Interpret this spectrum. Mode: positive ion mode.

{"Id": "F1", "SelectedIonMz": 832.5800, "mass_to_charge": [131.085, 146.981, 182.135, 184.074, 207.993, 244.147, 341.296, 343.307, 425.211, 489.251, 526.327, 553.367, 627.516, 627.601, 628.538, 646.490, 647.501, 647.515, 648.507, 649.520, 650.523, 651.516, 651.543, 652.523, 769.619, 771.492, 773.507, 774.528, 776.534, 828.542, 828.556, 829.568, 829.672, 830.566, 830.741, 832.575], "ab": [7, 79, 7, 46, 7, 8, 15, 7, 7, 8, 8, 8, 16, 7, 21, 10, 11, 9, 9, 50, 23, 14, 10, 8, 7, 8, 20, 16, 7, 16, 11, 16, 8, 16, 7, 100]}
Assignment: Ion formula probably C46H84NNaO8P+. Eluted at 50.5 min.
Peak formulas, by exact mass: m/z 832.575 precursor | m/z 773.507 C43H75NaO8P+ (loss of C3H9N) | m/z 146.981 C2H5NaO4P+ | m/z 131.085 C10H11+

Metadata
Sample origin: Homo sapiens
Mass spectrometer: maXis
Study design: Metabolomics of human cystic fibrosis lung tissue samples analysed by mass spectrometry.
This injection: method: maXis instrument; material: lung tissue; clinical group: cystic fibrosis
Dataset: CysticFibrosis LungTissue
